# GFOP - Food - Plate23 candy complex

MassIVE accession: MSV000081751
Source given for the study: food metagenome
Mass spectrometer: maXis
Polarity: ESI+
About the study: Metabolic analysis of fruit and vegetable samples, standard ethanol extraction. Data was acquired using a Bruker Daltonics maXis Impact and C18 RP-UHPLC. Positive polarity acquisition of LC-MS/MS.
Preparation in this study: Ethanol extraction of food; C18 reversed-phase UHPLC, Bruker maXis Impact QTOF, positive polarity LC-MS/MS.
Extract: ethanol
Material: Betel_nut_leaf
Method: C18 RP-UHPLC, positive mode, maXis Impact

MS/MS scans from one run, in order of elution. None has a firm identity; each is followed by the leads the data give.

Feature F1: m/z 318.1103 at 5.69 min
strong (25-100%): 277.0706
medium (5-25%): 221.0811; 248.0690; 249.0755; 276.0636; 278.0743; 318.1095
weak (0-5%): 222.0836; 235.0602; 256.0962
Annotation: Ion C18H17NNaO3+, likely [M+Na]+ of C18H17NO3; structure open. This ion alone may not settle the call.
Peaks:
318.1095 C18H17NNaO3+ (precursor)
277.0706 C15H12NNaO3+•
276.0636 C15H11NNaO3+ loss of C3H6
248.0690 C16H10NO2+ loss of C2H7NaO
221.0811 C13H12NNaO+•

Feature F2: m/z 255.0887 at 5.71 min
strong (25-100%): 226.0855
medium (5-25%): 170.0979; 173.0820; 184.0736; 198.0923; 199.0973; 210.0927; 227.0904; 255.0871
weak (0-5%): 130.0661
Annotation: Reads as calcium adduct ion (CaC9H17N3O3+).

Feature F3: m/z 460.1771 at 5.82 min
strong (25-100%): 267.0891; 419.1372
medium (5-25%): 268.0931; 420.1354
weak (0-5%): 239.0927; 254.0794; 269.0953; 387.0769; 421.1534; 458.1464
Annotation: Tentative formulas, best first: C24H27FNO7+ 0.51; C27H26NO6+ 0.12.

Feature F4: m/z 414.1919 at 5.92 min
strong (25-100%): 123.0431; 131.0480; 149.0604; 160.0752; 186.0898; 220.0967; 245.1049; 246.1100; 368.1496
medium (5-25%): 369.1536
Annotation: Losses from the precursor: C2H6O to 368.1496.

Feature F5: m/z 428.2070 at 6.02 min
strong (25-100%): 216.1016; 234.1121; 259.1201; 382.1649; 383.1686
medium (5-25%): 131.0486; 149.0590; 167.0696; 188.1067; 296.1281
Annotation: Ion C24H30NO6+, likely [M+H]+ of C24H29NO6; structure open.
Peaks:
382.1649 C22H24NO5+ loss of C2H6O
296.1281 C18H18NO3+
259.1201 C15H17NO3+•
234.1121 C13H16NO3+
216.1016 C13H14NO2+
188.1067 C12H14NO+
167.0696 C9H11O3+
149.0590 C9H9O2+
131.0486 C9H7O+

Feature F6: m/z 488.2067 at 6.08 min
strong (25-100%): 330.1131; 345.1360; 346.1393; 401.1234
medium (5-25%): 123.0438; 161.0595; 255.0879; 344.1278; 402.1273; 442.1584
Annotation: Ion formula probably C29H30NO6+.
Peaks:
401.1234 C24H19NO5+•
345.1360 C22H19NO3+•
344.1278 C22H18NO3+
330.1131 C21H16NO3+
255.0879 C15H13NO3+•
161.0595 C10H9O2+
123.0438 C7H7O2+

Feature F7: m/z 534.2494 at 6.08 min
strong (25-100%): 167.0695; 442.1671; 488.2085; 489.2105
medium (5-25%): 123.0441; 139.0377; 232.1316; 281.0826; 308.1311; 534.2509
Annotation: Ion formula probably C31H36NO7+.

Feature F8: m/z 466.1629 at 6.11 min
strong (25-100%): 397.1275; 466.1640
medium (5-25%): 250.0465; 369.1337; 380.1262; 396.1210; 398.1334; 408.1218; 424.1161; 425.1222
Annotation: Losses from the precursor: C3H6 to 424.1161.

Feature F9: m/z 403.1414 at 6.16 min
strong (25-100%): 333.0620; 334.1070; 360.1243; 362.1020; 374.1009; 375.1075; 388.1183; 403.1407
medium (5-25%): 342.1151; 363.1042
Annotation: Losses from the precursor: C2H4 to 375.1075.

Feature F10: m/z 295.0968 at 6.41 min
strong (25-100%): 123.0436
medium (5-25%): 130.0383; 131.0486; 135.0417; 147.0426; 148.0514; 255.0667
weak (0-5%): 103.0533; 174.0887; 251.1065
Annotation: Ion formula probably C18H15O4+. This spectrum alone may not be enough to confirm it.
Peaks:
148.0514 C9H8O2+•
147.0426 C9H7O2+
131.0486 C9H7O+
123.0436 C7H7O2+
103.0533 C8H7+

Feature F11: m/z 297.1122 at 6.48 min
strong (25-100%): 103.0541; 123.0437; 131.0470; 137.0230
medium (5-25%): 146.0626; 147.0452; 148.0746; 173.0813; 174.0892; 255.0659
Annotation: Ion C18H17O4+, likely [M+H]+ of C18H16O4; structure open.
Peaks:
137.0230 C7H5O3+
123.0437 C7H7O2+
103.0541 C8H7+

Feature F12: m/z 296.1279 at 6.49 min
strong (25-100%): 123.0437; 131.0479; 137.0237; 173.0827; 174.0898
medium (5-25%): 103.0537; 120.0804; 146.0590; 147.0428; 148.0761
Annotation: Ion C18H18NO3+, likely [M+H]+ of C18H17NO3; structure open.
Peaks:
174.0898 C11H12NO+
173.0827 C11H11NO+•
148.0761 C9H10NO+
147.0428 C9H7O2+
146.0590 C9H8NO+
137.0237 C7H5O3+
131.0479 C9H7O+
123.0437 C7H7O2+
120.0804 C8H10N+
103.0537 C8H7+

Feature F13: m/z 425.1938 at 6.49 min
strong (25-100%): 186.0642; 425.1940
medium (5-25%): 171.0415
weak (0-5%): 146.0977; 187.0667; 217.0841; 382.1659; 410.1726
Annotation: Ion C23H30NaO6+, likely [M+Na]+ of C23H30O6; structure open. Likely class: Benzene and substituted derivatives.
Peaks:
425.1940 C23H30NaO6+ (precursor)
217.0841 C13H13O3+
186.0642 C10H11NaO2+•
171.0415 C9H8NaO2+
Structure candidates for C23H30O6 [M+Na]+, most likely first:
CC=Cc1ccc(OC(C)C(OC)c2cc(OC)c(OC)c(OC)c2)c(OC)c1 (in silico) 13%
C=CCc1cc(OC)c(OC(C)Cc2cc(OC)c(OC)c(OC)c2)c(OC)c1 8%
other 79%

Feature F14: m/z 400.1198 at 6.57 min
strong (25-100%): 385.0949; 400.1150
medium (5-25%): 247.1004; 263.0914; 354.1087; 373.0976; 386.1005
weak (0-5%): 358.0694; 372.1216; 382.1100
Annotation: Tentative formulas, best first: C21H19FNO6+ 0.57. If right, neutral C21H18FNO6, [M+H]+. Under C21H19FNO6+: assigned ions: 372.1216 C20H19FNO5+, 358.0694 C18H13FNO6+.

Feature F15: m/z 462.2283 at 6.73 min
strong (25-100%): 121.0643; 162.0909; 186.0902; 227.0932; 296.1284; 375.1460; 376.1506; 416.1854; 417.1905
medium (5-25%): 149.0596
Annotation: Ion C28H32NO5+, likely [M+H]+ of C28H31NO5; structure open.
Peaks:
416.1854 C26H26NO4+ loss of C2H6O
375.1460 C23H21NO4+•
296.1284 C18H18NO3+
227.0932 C14H13NO2+•
186.0902 C12H12NO+
162.0909 C10H12NO+
149.0596 C9H9O2+
121.0643 C8H9O+

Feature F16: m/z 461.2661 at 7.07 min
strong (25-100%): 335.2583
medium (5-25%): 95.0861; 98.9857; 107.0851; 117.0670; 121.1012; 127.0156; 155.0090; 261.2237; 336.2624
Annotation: Low-mass fragments fit 121.1012 C9H13+, 107.0851 C8H11+.

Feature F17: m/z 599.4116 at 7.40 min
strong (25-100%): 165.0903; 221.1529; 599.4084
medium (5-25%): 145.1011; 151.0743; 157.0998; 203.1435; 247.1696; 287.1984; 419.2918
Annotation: Ion formula probably C40H55O4+. Likely class: Prenol lipids.
Peaks:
599.4084 C40H55O4+ (precursor)
419.2918 C29H39O2+
287.1984 C19H27O2+
247.1696 C16H23O2+
221.1529 C14H21O2+
203.1435 C14H19O+
165.0903 C10H13O2+
157.0998 C12H13+
151.0743 C9H11O2+
145.1011 C11H13+

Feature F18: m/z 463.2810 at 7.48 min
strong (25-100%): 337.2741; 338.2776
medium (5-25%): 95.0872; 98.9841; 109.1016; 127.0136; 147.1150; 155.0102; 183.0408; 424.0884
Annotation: Tentatively CCCCCC=CCC=CCCCCCCCC(=O)OCC(O)COP(=O)(O)OCC or a related isomer (C23H43O7P, [M+H]+). Likely class: Glycerophospholipids.
Peaks:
337.2741 C21H37O3+
183.0408 C5H12O5P+
155.0102 C3H8O5P+
109.1016 C8H13+
98.9841 H4O4P+
Structure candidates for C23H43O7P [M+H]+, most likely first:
CCCCCC=CCC=CCCCCCCCC(=O)OCC(O)COP(=O)(O)OCC 41%
CCCCCC=CCC=CCCCCCCCC(=O)OC(CO)COP(=O)(O)OCC (in silico) 5%
other 54%

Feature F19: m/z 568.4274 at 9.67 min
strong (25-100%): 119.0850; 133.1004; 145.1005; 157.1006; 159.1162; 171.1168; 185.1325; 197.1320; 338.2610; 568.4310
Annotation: Low-mass fragments fit 171.1168 C13H15+, 159.1162 C12H15+, 157.1006 C12H13+, 145.1005 C11H13+, 133.1004 C10H13+, 119.0850 C9H11+.

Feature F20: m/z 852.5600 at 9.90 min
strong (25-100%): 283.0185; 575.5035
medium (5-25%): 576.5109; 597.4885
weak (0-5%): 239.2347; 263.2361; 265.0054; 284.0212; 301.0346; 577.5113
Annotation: Ion formula probably C43H83NO13P+.
